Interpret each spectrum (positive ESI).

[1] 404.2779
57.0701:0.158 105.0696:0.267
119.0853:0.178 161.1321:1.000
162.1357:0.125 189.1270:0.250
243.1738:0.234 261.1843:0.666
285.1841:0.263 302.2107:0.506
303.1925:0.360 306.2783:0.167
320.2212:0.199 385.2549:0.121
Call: Tentative composition C24H38NO4+. Another ion of the same compound would help confirm this. Elutes at 7.4 min.
Peaks:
  320.2212: C19H30NO3+ (C5H8O lost)
  306.2783: C20H36NO+ (C4H2O3 lost)
  302.2107: C19H28NO2+ (C5H10O2 lost)
  285.1841: C19H25O2+ (C5H13NO2 lost)
  261.1843: C17H25O2+ (C7H13NO2 lost)
  243.1738: C17H23O+ (C7H15NO3 lost)
  189.1270: C13H17O+
  161.1321: C12H17+
  119.0853: C9H11+
  105.0696: C8H9+
  57.0701: C4H9+

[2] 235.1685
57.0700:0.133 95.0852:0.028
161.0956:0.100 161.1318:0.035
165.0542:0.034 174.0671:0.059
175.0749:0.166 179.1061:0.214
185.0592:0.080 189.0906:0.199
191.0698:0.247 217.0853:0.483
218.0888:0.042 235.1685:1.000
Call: Ion C15H23O2+, likely [M+H]+ of C15H22O2; structure open. Elutes at 7.4 min.

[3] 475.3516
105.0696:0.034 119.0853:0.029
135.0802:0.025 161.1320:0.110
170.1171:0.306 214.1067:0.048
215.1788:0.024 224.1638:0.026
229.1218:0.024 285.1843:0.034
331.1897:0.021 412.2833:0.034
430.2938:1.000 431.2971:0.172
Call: Tentative composition C28H47N2O4+. Elutes at 7.5 min.
Peaks:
  430.2938: C26H40NO4+ (C2H7N lost)
  214.1067: C10H16NO4+
  170.1171: C9H16NO2+
  161.1320: C12H17+

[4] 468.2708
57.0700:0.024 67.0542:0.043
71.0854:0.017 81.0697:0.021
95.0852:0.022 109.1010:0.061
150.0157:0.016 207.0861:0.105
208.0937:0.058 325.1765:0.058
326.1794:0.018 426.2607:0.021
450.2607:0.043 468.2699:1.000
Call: Neutral losses: H2O to 450.2607, C2H2O to 426.2607. Tentative formulas, best first: C21H43NO8P+ (score 0.88, explains 96%). The first would be C21H42NO8P as [M+H]+. Under C21H43NO8P+: main product ions: 450.2607 C21H41NO7P+, 426.2607 C19H41NO7P+, 325.1765 C14H30O6P+, 109.1010 C8H13+, 95.0852 C7H11+, 81.0697 C6H9+, 71.0854 C5H11+, 67.0542 C5H7+, 57.0700 C4H9+. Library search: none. Elutes at 7.5 min.

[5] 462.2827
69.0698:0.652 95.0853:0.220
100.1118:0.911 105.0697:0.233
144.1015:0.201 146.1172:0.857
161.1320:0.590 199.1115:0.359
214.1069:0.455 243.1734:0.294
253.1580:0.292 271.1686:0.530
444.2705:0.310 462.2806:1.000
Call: Tentative formulas, best first: C26H40NO6+ (score 0.89, explains 88%). Under C26H40NO6+: assigned ions: 271.1686 C18H23O2+, 253.1580 C18H21O+, 243.1734 C17H23O+, 214.1069 C10H16NO4+, 199.1115 C14H15O+, 161.1320 C12H17+, 146.1172 C7H16NO2+, 144.1015 C7H14NO2+, 105.0697 C8H9+, 100.1118 C6H14N+, 95.0853 C7H11+, 69.0698 C5H9+. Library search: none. Elutes at 7.5 min.

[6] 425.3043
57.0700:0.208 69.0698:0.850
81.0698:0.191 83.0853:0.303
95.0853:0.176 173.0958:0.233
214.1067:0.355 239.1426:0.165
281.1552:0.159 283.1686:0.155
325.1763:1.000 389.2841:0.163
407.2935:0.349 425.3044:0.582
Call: Tentative composition C28H41O3+. Elutes at 7.5 min.
Peaks:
  425.3044: precursor
  407.2935: C28H39O2+ (H2O lost)
  389.2841: C28H37O+ (2 H2O lost)
  283.1686: C19H23O2+ (C9H18O lost)
  239.1426: C17H19O+ (C11H22O2 lost)
  173.0958: C12H13O+
  95.0853: C7H11+
  83.0853: C6H11+
  81.0698: C6H9+
  69.0698: C5H9+
  57.0700: C4H9+

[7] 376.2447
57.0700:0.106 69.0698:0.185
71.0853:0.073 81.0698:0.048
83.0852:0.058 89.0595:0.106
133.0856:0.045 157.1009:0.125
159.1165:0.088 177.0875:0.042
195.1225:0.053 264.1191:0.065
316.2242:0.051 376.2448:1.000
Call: Ion C20H35NNaO4+, likely [M+Na]+ of C20H35NO4; structure open. Elutes at 7.5 min.
Peaks:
  376.2448: precursor
  316.2242: C18H31NNaO2+ (C2H4O2 lost)
  264.1191: C12H19NNaO4+ (C8H16 lost)
  177.0875: C9H14NaO2+ (C11H21NO2 lost)
  159.1165: C12H15+
  157.1009: C12H13+
  83.0852: C6H11+
  81.0698: C6H9+
  71.0853: C5H11+
  69.0698: C5H9+
  57.0700: C4H9+

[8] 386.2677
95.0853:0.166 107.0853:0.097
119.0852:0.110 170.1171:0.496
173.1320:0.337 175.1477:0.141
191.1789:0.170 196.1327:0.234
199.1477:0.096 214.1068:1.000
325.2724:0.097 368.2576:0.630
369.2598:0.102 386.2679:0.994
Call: Ion C24H36NO3+, likely [M+H]+ of C24H35NO3; structure open. Elutes at 7.5 min.
Peaks:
  386.2679: precursor
  368.2576: C24H34NO2+ (H2O lost)
  199.1477: C15H19+ (C9H17NO3 lost)
  196.1327: C11H18NO2+ (C13H18O lost)
  191.1789: C14H23+ (C10H13NO3 lost)
  175.1477: C13H19+
  173.1320: C13H17+
  170.1171: C9H16NO2+
  119.0852: C9H11+
  107.0853: C8H11+
  95.0853: C7H11+

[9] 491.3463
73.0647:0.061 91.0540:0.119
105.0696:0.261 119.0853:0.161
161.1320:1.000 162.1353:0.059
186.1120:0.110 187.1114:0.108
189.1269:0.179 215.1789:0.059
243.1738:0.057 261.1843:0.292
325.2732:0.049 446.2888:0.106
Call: Neutral losses: C2H7N to 446.2888. Tentative formulas, best first: C28H47N2O5+ (score 0.81, explains 100%). Under C28H47N2O5+: fragment formulas: 446.2888 C26H40NO5+, 325.2732 C20H37O3+, 261.1843 C17H25O2+, 243.1738 C17H23O+, 215.1789 C16H23+, 189.1269 C13H17O+, 187.1114 C13H15O+, 186.1120 C9H16NO3+, 161.1320 C12H17+, 119.0853 C9H11+, 105.0696 C8H9+, 91.0540 C7H7+, 73.0647 C4H9O+. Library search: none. Elutes at 7.5 min.

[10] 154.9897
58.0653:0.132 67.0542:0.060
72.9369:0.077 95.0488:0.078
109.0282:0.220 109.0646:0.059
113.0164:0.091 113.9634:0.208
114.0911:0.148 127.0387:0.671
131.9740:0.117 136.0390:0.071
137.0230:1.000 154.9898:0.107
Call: Likely iron adduct ion: FeC4H7N2O+. A better scan would help confirm this. Elutes at 7.5 min.

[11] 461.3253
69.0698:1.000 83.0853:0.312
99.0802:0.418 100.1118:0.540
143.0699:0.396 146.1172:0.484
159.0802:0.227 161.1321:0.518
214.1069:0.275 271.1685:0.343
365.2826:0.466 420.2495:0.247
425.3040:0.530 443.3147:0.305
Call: The ion is C28H45O5+. A better scan would help confirm this. Elutes at 7.5 min.
Peaks:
  443.3147: C28H43O4+ (H2O lost)
  425.3040: C28H41O3+ (2 H2O lost)
  365.2826: C26H37O+ (C2H8O4 lost)
  271.1685: C18H23O2+ (C10H22O3 lost)
  161.1321: C12H17+
  159.0802: C11H11O+
  143.0699: C7H11O3+
  99.0802: C6H11O+
  83.0853: C6H11+
  69.0698: C5H9+

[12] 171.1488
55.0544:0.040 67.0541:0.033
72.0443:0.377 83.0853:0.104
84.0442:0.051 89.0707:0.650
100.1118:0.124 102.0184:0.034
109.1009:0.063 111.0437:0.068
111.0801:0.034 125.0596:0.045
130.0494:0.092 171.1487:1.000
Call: [M+H]+ of C9H18N2O; best candidate, uncertain: 3-Cyclohexyl-1,1-dimethylurea, CN(C)C(=O)NC1CCCCC1. Elutes at 7.5 min.
Peaks:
  171.1487: precursor
  111.0801: C7H11O+ (C2H8N2 lost)
  109.1009: C8H13+ (CH6N2O lost)
  100.1118: C6H14N+ (C3H5NO lost)
  89.0707: C3H9N2O+ (C6H10 lost)
  84.0442: C4H6NO+ (C5H13N lost)
  83.0853: C6H11+ (C3H8N2O lost)
  72.0443: C3H6NO+ (C6H13N lost)
  67.0541: C5H7+ (C4H12N2O lost)
  55.0544: C4H7+ (C5H12N2O lost)
Candidates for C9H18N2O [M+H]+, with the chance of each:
  3-Cyclohexyl-1,1-dimethylurea, CN(C)C(=O)NC1CCCCC1 60%
  something else 40%

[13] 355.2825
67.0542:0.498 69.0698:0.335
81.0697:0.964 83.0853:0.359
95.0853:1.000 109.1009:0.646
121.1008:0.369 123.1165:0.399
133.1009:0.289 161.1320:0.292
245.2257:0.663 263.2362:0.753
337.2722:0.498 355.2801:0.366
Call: Ion C21H39O4+, likely [M+H]+ of C21H38O4; structure open. Elutes at 7.5 min.
Peaks:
  355.2801: precursor
  337.2722: C21H37O3+ (H2O lost)
  263.2362: C18H31O+ (C3H8O3 lost)
  245.2257: C18H29+ (C3H10O4 lost)
  161.1320: C12H17+ (C9H22O4 lost)
  133.1009: C10H13+
  123.1165: C9H15+
  121.1008: C9H13+
  109.1009: C8H13+
  95.0853: C7H11+
  83.0853: C6H11+
  81.0697: C6H9+
  69.0698: C5H9+
  67.0542: C5H7+

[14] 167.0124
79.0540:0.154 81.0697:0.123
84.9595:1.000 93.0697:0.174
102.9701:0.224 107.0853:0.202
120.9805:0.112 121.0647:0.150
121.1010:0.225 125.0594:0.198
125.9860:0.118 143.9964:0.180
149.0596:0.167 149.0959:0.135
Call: Tentative composition C11H3O2+. Possibly formed in the source. Elutes at 7.5 min.

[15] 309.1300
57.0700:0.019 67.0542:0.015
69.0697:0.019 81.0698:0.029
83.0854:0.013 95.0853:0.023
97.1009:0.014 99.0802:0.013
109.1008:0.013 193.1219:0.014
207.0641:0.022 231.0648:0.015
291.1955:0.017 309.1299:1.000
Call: Tentative composition C14H22NaO6+. Elutes at 7.6 min.
Peaks:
  309.1299: precursor
  207.0641: C11H11O4+ (C3H11NaO2 lost)
  193.1219: C12H17O2+ (C2H5NaO4 lost)
  109.1008: C8H13+
  99.0802: C6H11O+
  97.1009: C7H13+
  95.0853: C7H11+
  83.0854: C6H11+
  81.0698: C6H9+
  69.0697: C5H9+
  67.0542: C5H7+
  57.0700: C4H9+

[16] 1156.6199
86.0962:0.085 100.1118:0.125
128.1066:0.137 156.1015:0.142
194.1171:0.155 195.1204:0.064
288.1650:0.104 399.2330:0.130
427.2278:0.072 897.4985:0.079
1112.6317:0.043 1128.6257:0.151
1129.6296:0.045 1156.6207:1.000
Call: Neutral losses: CO to 1128.6257, CO2 to 1112.6317. Fragments with one fitting formula: 156.1015 C8H14NO2+, 128.1066 C7H14NO+, 100.1118 C6H14N+, 86.0962 C5H12N+. Possible markers: 86.0962 (leucine or isoleucine immonium). No formula scored well. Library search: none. Elutes at 7.6 min.

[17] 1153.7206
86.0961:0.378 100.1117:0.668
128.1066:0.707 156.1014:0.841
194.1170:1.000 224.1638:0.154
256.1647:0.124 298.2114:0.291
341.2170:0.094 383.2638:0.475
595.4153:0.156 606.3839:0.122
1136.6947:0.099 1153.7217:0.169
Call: Ion C59H97N10O13+, likely [M+H]+ of C59H96N10O13; structure open. Elutes at 7.6 min.
Peaks:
  1153.7217: precursor
  1136.6947: C59H94N9O13+ (NH3 lost)
  298.2114: C15H28N3O3+
  256.1647: C12H22N3O3+
  224.1638: C13H22NO2+
  194.1170: C11H16NO2+
  156.1014: C8H14NO2+
  128.1066: C7H14NO+
  100.1117: C6H14N+
  86.0961: C5H12N+

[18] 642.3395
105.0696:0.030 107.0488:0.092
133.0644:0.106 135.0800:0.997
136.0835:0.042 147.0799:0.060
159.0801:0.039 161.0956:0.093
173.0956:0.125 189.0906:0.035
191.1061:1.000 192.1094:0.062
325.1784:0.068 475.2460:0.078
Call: Likely CC(C)(c1ccc(OCC(O)COc2ccc(C(C)(C)c3ccc(OCC4CO4)cc3)cc2)cc1)c1ccc(OCC2CO2)cc1 (C39H44O7, [M+NH4]+). Class: Benzene and substituted derivatives. Elutes at 7.6 min.
Peaks:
  475.2460: C30H35O5+ (C9H13NO2 lost)
  325.1784: C21H25O3+
  191.1061: C12H15O2+ (piece *C(C)(C)c1ccc(OCC2CO2)cc1)
  173.0956: C12H13O+
  161.0956: C11H13O+
  147.0799: C10H11O+
  135.0800: C9H11O+
  133.0644: C9H9O+
  107.0488: C7H7O+
Candidates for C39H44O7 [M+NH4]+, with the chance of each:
  CC(C)(c1ccc(OCC(O)COc2ccc(C(C)(C)c3ccc(OCC4CO4)cc3)cc2)cc1)c1ccc(OCC2CO2)cc1 70%
  something else 30%

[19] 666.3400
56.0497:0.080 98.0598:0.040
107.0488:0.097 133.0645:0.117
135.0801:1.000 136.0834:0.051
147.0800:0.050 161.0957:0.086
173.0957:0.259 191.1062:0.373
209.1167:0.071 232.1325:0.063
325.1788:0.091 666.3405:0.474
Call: Tentative composition C41H48NO7+. Elutes at 7.6 min.
Peaks:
  666.3405: precursor
  325.1788: C21H25O3+
  232.1325: C14H18NO2+
  209.1167: C12H17O3+
  191.1062: C12H15O2+
  173.0957: C12H13O+
  161.0957: C11H13O+
  147.0800: C10H11O+
  135.0801: C9H11O+
  133.0645: C9H9O+
  107.0488: C7H7O+
  56.0497: C3H6N+

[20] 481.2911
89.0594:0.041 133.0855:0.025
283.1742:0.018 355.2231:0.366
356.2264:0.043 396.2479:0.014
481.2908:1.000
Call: Ion C28H42NaO5+, likely [M+Na]+ of C28H42O5; structure open. Class: Prenol lipids. Elutes at 7.6 min.
Peaks:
  481.2908: precursor
  355.2231: C21H32NaO3+ (C7H10O2 lost)
Candidates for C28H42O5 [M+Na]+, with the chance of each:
  Chaxine B, CC(C)C(C)C=CC(C)C1CCC2C(=CC(=O)OC3(C)CCC(O)CC3=O)C(=O)CCC21C 30%
  CC(C)C(C)C=CC(C)C1CCC2C(=CC(=O)OC3CCC(C)(O)C(=O)C3)C(=O)CCC21C 5%
  something else 65%

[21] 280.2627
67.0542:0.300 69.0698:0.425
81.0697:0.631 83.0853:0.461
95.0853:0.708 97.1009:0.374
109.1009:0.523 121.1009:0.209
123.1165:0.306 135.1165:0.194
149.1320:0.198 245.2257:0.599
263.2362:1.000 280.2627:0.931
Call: Tentatively the lipid FA 18:2 amide (C18H33NO, [M+H]+). Elutes at 7.6 min.
Peaks:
  280.2627: precursor
  263.2362: C18H31O+ (NH3 lost)
  245.2257: C18H29+ (H2O + NH3 lost)
  149.1320: C11H17+ (C7H17NO lost)
  135.1165: C10H15+ (C8H19NO lost)
  123.1165: C9H15+ (C9H19NO lost)
  121.1009: C9H13+ (C9H21NO lost)
  109.1009: C8H13+ (C10H21NO lost)
  97.1009: C7H13+ (C11H21NO lost)
  95.0853: C7H11+ (C11H23NO lost)
  83.0853: C6H11+ (C12H23NO lost)
  81.0697: C6H9+ (C12H25NO lost)
  69.0698: C5H9+
  67.0542: C5H7+

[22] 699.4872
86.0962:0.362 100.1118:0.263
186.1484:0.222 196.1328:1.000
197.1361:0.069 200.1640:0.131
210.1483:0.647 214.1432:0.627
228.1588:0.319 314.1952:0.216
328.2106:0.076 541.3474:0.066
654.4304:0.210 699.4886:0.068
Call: Tentative composition C36H67N4O9+. Elutes at 7.7 min.
Peaks:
  699.4886: precursor
  654.4304: C34H60N3O9+ (C2H7N lost)
  541.3474: C28H49N2O8+ (C8H18N2O lost)
  328.2106: C17H30NO5+
  314.1952: C16H28NO5+
  228.1588: C12H22NO3+
  214.1432: C11H20NO3+
  210.1483: C12H20NO2+
  200.1640: C11H22NO2+
  196.1328: C11H18NO2+
  186.1484: C10H20NO2+
  100.1118: C6H14N+
  86.0962: C5H12N+

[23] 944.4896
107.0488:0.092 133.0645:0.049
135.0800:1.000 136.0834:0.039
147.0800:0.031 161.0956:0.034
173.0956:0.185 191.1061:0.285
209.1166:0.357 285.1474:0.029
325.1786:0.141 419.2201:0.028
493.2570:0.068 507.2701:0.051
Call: Ion C57H70NO11+, likely [M+NH4]+ of C57H66O11; structure open. Elutes at 7.7 min.
Peaks:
  493.2570: C30H37O6+
  325.1786: C21H25O3+
  209.1166: C12H17O3+
  191.1061: C12H15O2+
  173.0956: C12H13O+
  135.0800: C9H11O+
  133.0645: C9H9O+
  107.0488: C7H7O+
Candidates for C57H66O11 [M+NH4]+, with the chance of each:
  CC(C)(c1ccc(OCC(O)CO)cc1)c1ccc(OCC(O)COc2ccc(C(C)(C)c3ccc(OCC(O)COc4ccc(C(C)(C)c5ccc(OCC6CO6)cc5)cc4)cc3)cc2)cc1 (in silico) 16%
  something else 84%

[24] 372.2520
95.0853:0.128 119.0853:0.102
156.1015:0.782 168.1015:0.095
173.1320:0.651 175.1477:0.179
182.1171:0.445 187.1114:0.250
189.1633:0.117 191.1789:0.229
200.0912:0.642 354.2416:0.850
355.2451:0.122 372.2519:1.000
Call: Ion C23H34NO3+, likely [M+H]+ of C23H33NO3; structure open. A better scan would help confirm this. Elutes at 7.7 min.
Peaks:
  372.2519: precursor
  354.2416: C23H32NO2+ (H2O lost)
  191.1789: C14H23+ (C9H11NO3 lost)
  189.1633: C14H21+ (C9H13NO3 lost)
  187.1114: C13H15O+ (C10H19NO2 lost)
  182.1171: C10H16NO2+ (C13H18O lost)
  175.1477: C13H19+ (C10H15NO3 lost)
  173.1320: C13H17+ (C10H17NO3 lost)
  168.1015: C9H14NO2+
  156.1015: C8H14NO2+
  119.0853: C9H11+
  95.0853: C7H11+

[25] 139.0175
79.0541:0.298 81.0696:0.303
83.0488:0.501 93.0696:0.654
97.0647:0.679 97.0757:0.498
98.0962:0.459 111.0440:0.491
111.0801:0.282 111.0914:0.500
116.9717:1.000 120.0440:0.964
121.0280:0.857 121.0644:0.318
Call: No formula scored well. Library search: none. Elutes at 7.7 min.

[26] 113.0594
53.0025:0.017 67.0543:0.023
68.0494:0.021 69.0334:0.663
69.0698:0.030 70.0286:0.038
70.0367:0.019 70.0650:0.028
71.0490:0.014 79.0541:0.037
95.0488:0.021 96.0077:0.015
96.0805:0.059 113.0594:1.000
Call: [M+H-H2O]+ of C6H10O3; best candidate, uncertain: (Hydroxyethyl)methacrylate, C=C(C)C(=O)OCCO. Elutes at 7.7 min.
Peaks:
  113.0594: precursor
  69.0698: C5H9+ (CO2 lost)
  69.0334: C4H5O+ (C2H4O lost)
Candidates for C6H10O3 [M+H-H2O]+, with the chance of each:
  (Hydroxyethyl)methacrylate, C=C(C)C(=O)OCCO 67%
  something else 33%

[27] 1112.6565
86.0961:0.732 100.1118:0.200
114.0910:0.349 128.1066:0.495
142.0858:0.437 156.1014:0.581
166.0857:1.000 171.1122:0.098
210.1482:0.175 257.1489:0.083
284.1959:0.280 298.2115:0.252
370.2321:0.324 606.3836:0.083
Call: [M+H]+ of C56H89N9O14; a weak lead is CCC(C)C1C(=O)N(C)C(C(C)CC)C(=O)NCC(=O)N(C)C(C(C)C)C(=O)NC(Cc2ccc(O)cc2)C(=O)OC(C)C(=O)N2CCCCC2C(=O)N(C)C(C(C)C)C(=O)NC(C(C)C)C(=O)N(C)C(CC(=O)O)C(=O)N1C or something close to it. Class: Peptidomimetics. Elutes at 7.7 min.
Peaks:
  370.2321: C18H32N3O5+
  298.2115: C15H28N3O3+
  284.1959: C14H26N3O3+
  257.1489: C12H21N2O4+
  210.1482: C12H20NO2+
  171.1122: C8H15N2O2+
  166.0857: C9H12NO2+
  156.1014: C8H14NO2+
  142.0858: C7H12NO2+
  128.1066: C7H14NO+
  114.0910: C6H12NO+
  100.1118: C6H14N+
  86.0961: C5H12N+

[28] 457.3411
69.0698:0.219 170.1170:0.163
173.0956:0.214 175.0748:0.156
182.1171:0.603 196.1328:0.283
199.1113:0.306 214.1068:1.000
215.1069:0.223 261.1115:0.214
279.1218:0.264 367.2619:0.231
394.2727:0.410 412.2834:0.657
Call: Ion C28H45N2O3+, likely [M+NH4]+ of C28H41NO3; structure open. A better scan would help confirm this. Elutes at 7.8 min.
Peaks:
  412.2834: C26H38NO3+ (C2H7N lost)
  394.2727: C26H36NO2+ (C2H9NO lost)
  367.2619: C25H35O2+ (C3H10N2O lost)
  215.1069: C14H15O2+
  199.1113: C14H15O+
  196.1328: C11H18NO2+
  182.1171: C10H16NO2+
  175.0748: C11H11O2+
  173.0956: C12H13O+
  170.1170: C9H16NO2+
  69.0698: C5H9+

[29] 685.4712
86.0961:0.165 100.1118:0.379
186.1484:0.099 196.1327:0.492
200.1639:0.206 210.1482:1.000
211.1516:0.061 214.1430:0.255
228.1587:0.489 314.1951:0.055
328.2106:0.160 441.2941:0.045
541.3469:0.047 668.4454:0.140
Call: Ion C35H65N4O9+, likely [M+NH4]+ of C35H61N3O9; structure open. Class: Peptidomimetics. Elutes at 7.8 min.
Peaks:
  668.4454: C35H62N3O9+ (NH3 lost)
  541.3469: C28H49N2O8+ (C7H16N2O lost)
  441.2941: C23H41N2O6+
  328.2106: C17H30NO5+
  314.1951: C16H28NO5+
  228.1587: C12H22NO3+
  214.1430: C11H20NO3+
  210.1482: C12H20NO2+
  200.1639: C11H22NO2+
  196.1327: C11H18NO2+
  186.1484: C10H20NO2+
  100.1118: C6H14N+
  86.0961: C5H12N+
Candidates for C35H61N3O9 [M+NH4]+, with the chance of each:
  Enniatin A1, CCC(C)C1C(=O)OC(C(C)C)C(=O)N(C)C(C(C)CC)C(=O)OC(C(C)C)C(=O)N(C)C(C(C)C)C(=O)OC(C(C)C)C(=O)N1C 10%
  CCC(C)C1C(=O)OC(C(C)C)C(=O)N(C)C(CC(C)C)C(=O)OC(C(C)C)C(=O)N(C)C(C(C)C)C(=O)OC(C(C)C)C(=O)N1C 3%
  something else 87%

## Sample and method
Organism or sample type: Alternaria
Instrument: Q Exactive
Material: fungal culture extract
Method: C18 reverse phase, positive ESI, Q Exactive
Extract: ethyl acetate
Time: 3 weeks
Dataset: Chemical and Genetic Fungal Diversity
Tags: LCMS, ALTERNARIA
Repository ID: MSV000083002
